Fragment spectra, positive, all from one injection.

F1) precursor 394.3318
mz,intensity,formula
81.069,38,
86.096,472,C5H12N+
132.102,999,C6H14NO2+
133.105,36,
245.228,51,
263.238,54,
348.325,84,C23H42NO+ (loss of CH2O2)
394.333,249,precursor
Annotation: Tentatively the lipid FA 18:2 amide of leucine (C24H43NO3, [M+H]+). (p = 0.65). Observed at 440 s.

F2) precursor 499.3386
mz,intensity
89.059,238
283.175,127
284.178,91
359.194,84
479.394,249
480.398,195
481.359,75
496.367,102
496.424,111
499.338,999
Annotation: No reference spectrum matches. Formula: undetermined. By mass alone: 89.059 C4H9O2+. Possible markers: 89.059 (polyethylene glycol unit). Observed at 441 s.

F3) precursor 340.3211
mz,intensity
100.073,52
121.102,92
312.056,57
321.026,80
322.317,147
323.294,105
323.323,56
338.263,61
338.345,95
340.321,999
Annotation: The ion is C21H42NO2+. Observed at 442 s.

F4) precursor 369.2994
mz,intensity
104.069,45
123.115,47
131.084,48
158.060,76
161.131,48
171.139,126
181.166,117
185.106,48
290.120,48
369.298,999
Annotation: Ion formula probably C22H41O4+. A better scan would help confirm this. Observed at 443 s.

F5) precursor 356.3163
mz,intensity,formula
81.069,62,C6H9+
118.086,999,C5H12NO2+
131.086,101,C10H11+
184.077,63,
310.310,77,C20H40NO+ (loss of CH2O2)
331.303,339,
333.298,71,
338.302,61,
354.318,61,
356.313,299,precursor
Annotation: Tentatively N-Palmitoyl valine, CCCCCCCCCCCCCCCC(=O)NC(C(=O)O)C(C)C or a related isomer (C21H41NO3, [M+H]+). (p = 0.53). Observed at 444 s.

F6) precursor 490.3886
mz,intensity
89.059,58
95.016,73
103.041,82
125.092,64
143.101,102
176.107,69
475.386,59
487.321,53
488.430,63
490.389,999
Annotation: Ion formula probably C30H52NO4+. A better scan would help confirm this. Observed at 444 s.

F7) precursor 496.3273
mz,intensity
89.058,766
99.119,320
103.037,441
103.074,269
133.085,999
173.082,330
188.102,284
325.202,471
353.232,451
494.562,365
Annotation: Ion formula probably C27H46NO7+. The call may need more than this one scan. Observed at 444 s.

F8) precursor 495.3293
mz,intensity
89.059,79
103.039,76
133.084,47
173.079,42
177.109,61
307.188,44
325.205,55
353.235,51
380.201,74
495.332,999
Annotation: Ion formula probably C26H48NaO7+. This ion alone may not settle the call. Observed at 445 s.

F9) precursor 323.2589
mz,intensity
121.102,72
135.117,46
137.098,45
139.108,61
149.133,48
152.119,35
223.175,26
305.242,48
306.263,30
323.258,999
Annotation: Ion formula probably C20H35O3+. Observed at 446 s.

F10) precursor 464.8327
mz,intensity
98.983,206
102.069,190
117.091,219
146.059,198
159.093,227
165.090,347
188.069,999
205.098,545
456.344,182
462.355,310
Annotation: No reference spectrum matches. Formula: undetermined. By mass alone: 117.091 C6H13O2+. Observed at 449 s.

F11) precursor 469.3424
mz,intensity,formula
146.059,124,C9H8NO+
159.092,288,C10H11N2+
188.070,999,C11H10NO2+
189.077,114,C11H11NO2+•
205.097,818,C11H13N2O2+
206.101,80,
423.337,158,C28H43N2O+ (loss of CH2O2)
467.310,92,
467.535,147,
469.340,377,precursor
Annotation: Ion C29H45N2O3+, likely [M+H]+ of C29H44N2O3; structure open. A better scan would help confirm this. (p = 0.89). Observed at 450 s.

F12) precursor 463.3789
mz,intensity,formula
149.096,58,C10H13O+
163.113,40,
165.092,592,C10H13O2+
166.092,76,
191.105,52,
203.145,37,
205.121,131,
427.357,999,C29H47O2+ (loss of 2 H2O)
428.361,308,
429.365,61,
Annotation: The ion is C29H51O4+. A better scan would help confirm this. (p = 0.92). Observed at 451 s.

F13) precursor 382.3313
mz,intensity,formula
118.086,999,C5H12NO2+
119.089,87,
123.116,30,
135.118,39,
265.253,83,C18H33O+
336.328,139,
364.323,51,
382.332,358,precursor
Annotation: Ion C23H44NO3+, likely [M+H]+ of C23H43NO3; structure open. A better scan would help confirm this. (p = 0.92). Observed at 453 s.

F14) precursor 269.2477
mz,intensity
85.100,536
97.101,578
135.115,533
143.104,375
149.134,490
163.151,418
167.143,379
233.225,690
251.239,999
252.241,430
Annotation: The ion is C17H33O2+. Observed at 454 s.

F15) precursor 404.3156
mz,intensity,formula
107.051,34,
109.101,32,
120.081,916,C8H10N+
121.084,45,
166.086,999,C9H12NO2+
167.088,113,
239.237,44,C16H31O+
358.310,58,C24H40NO+ (loss of CH2O2)
404.317,140,precursor
Annotation: [M+H]+ of C25H41NO3; probably Phe-C16:0, CCCCCCCCCCCCCCCC(=O)NC(Cc1ccccc1)C(=O)O or a near isomer. (p = 0.87). Observed at 454 s.
Ranked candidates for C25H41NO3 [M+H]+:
- Phe-C16:0, CCCCCCCCCCCCCCCC(=O)NC(Cc1ccccc1)C(=O)O: 87%
- other: 13%

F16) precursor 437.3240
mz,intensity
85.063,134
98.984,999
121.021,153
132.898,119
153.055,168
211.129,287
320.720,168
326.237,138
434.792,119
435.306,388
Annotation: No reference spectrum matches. Formula: undetermined. Observed at 454 s.

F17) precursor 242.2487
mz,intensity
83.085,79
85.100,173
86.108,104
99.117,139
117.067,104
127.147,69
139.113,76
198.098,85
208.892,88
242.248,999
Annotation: The ion is C15H32NO+. A better scan would help confirm this. Observed at 456 s.

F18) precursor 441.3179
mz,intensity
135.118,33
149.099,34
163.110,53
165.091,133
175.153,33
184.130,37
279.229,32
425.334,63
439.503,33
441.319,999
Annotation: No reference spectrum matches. Formula: undetermined. By mass alone: 165.091 C10H13O2+. Observed at 457 s.

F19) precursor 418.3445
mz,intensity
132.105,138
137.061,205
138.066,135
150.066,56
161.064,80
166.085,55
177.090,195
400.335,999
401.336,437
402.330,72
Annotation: Ion formula probably C25H44N3O2+. A better scan would help confirm this. Observed at 458 s.

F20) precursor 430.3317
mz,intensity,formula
83.086,34,
120.080,768,C8H10N+
121.083,42,
165.092,33,
166.086,999,C9H12NO2+
167.091,140,
173.106,32,
384.325,31,
428.342,62,
430.330,298,precursor
Annotation: Tentatively the lipid FA 18:1 amide of phenylalanine (C27H43NO3, [M+H]+). (p = 0.58). Observed at 459 s.

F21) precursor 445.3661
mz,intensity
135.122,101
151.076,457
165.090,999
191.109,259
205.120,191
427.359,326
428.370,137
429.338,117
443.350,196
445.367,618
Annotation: Ion formula probably C29H49O3+. A better scan would help confirm this. Observed at 460 s.

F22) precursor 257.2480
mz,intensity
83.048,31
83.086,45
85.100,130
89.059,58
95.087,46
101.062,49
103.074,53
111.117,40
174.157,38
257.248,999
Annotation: The ion is C16H33O2+. Observed at 460 s.

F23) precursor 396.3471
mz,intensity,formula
86.096,503,C5H12N+
95.085,34,
132.102,999,C6H14NO2+
133.104,32,
350.343,66,
396.346,242,precursor
Annotation: Ion C24H46NO3+, likely [M+H]+ of C24H45NO3; structure open. (p = 0.99). Observed at 461 s.

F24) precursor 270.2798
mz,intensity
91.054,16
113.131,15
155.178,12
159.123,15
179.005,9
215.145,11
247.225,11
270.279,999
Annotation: The ion is C17H36NO+. A better scan would help confirm this. Observed at 463 s.

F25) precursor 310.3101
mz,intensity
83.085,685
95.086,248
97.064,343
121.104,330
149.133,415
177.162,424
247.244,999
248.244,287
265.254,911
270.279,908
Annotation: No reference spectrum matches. Formula: undetermined. By mass alone: 97.064 C6H9O+, 95.086 C7H11+. Observed at 463 s.

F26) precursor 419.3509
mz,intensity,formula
137.060,617,C8H9O2+
138.063,151,
163.076,126,C10H11O2+
177.091,999,C11H13O2+
178.095,119,
191.108,333,
400.336,54,
401.343,102,
402.342,59,
419.347,287,precursor
Annotation: Ion C27H47O3+, likely [M+H]+ of C27H46O3; structure open. A better scan would help confirm this. (p = 0.73). Observed at 464 s.
Ranked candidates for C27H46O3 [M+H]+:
- Cc1cc(O)cc2c1OC(C)(CCCC(C)CCCC(C)CCCC(C)CO)CC2: 14%
- other: 86%

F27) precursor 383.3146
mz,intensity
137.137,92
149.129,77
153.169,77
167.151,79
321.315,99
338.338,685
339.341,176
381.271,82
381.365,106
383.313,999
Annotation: Ion formula probably C21H44NaO4+. This ion alone may not settle the call. Observed at 465 s.

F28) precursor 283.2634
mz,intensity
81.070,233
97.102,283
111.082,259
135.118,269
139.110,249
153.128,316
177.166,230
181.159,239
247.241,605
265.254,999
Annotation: The ion is C18H35O2+. Observed at 465 s.

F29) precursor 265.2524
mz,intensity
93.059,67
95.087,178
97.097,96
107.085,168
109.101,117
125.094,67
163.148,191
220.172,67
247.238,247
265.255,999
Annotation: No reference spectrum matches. Formula: undetermined. By mass alone: 163.148 C12H19+, 109.101 C8H13+. Observed at 466 s.

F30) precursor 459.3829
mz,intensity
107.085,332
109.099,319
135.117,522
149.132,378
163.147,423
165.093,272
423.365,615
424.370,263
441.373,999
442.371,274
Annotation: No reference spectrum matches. Formula: undetermined. By mass alone: 149.132 C11H17+, 135.117 C10H15+, 107.085 C8H11+. Observed at 466 s.

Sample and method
Organism or sample type: Homo sapiens
MS platform: maXis
Study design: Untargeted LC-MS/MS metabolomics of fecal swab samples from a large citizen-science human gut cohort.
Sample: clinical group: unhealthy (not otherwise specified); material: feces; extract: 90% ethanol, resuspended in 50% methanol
Dataset: AmericanGut3K dataset
